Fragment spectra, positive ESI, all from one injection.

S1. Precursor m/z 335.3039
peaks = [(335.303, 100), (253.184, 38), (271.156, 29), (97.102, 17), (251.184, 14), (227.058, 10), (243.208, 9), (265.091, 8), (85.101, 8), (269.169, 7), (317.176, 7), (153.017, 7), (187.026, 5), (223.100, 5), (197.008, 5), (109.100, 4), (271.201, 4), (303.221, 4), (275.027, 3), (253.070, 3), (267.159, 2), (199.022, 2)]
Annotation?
Ion formula C19H40N2NaO+; adduct and structure open. This ion alone may not settle the call. RT 17.7 min.

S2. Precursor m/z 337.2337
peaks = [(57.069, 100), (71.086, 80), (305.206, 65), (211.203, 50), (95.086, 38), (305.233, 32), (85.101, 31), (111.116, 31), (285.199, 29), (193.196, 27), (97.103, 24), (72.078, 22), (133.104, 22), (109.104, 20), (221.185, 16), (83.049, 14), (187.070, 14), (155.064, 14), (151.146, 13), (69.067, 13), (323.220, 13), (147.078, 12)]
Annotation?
Precursor loses CH4O to 305.206. No confident formula. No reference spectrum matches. RT 17.7 min.

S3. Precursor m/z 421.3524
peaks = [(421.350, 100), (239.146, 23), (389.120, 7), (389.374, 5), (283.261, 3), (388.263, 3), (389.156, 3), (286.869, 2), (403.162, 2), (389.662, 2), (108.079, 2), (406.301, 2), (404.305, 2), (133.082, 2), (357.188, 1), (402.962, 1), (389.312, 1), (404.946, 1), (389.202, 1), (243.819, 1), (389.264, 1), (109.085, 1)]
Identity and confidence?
Ion formula probably C23H49O6+. This ion alone may not settle the call. RT 17.7 min.

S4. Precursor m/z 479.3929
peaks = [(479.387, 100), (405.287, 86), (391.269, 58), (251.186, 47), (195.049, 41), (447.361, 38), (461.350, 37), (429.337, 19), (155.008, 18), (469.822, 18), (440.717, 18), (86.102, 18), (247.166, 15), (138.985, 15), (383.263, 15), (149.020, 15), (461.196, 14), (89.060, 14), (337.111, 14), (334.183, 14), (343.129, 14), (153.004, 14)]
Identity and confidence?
No confident formula. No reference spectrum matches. RT 17.8 min.

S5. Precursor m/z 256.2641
peaks = [(256.264, 100, "C16H34NO+ precursor"), (60.044, 32, "C2H6NO+ (loss of C14H28)"), (71.085, 14, "C5H11+ (loss of C11H23NO)"), (69.068, 11), (55.055, 10, "C4H7+"), (97.099, 9), (57.071, 8), (72.990, 8), (83.085, 5, "C6H11+ (loss of C10H23NO)"), (99.081, 4, "C6H11O+ (loss of C10H23N)"), (224.947, 4), (84.090, 3), (88.072, 3), (144.175, 3, "C9H22N+ (loss of C7H12O)"), (56.059, 2), (191.970, 1)]
Which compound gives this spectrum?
Ion C16H34NO+, likely [M+H]+ of C16H33NO; structure open. This scan alone may not settle the call. RT 17.8 min.

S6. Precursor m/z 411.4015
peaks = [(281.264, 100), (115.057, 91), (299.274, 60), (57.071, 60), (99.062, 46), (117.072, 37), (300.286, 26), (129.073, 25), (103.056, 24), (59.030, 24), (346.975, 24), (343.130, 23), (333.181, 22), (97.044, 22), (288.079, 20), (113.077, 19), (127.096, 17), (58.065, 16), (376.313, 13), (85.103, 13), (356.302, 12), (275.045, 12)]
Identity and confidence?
No confident formula. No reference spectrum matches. RT 17.8 min.

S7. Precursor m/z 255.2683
peaks = [(255.268, 100, "C17H35O+ precursor"), (222.997, 16), (139.147, 16, "C10H19+ (loss of C7H16O)"), (55.054, 15, "C4H7+"), (97.102, 14, "C7H13+ (loss of C10H22O)"), (105.073, 14), (83.085, 11, "C6H11+ (loss of C11H24O)"), (57.071, 10, "C4H9+ (loss of C13H26O)"), (167.180, 10), (111.117, 8, "C8H15+ (loss of C9H20O)"), (125.134, 4), (98.106, 4), (95.081, 4), (85.100, 4, "C6H13+ (loss of C11H22O)"), (223.067, 3), (222.944, 3), (134.864, 2), (223.080, 2), (127.153, 1), (223.240, 1, "C16H31+ (loss of CH4O)")]
Annotation?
Ion formula probably C17H35O+. RT 17.8 min.
Ranked candidates for C17H34O [M+H]+: 9-heptadecanone, CCCCCCCCC(=O)CCCCCCCC, p=0.22; not listed, p=0.78

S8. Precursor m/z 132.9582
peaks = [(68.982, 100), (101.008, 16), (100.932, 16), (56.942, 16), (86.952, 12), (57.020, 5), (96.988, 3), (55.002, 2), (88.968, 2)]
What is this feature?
Reads as inorganic or metal-containing ion. RT 17.8 min.

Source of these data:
Acquired on: 6545 Q-TOF LC/MS
Run type: pooled QC
Study: Metadata upload MSV000089900 -GNPS - Untargeted metabolomics of mice BALF (treatment of ARDS with engineered EVs) (POSITIVE mode)
Keywords: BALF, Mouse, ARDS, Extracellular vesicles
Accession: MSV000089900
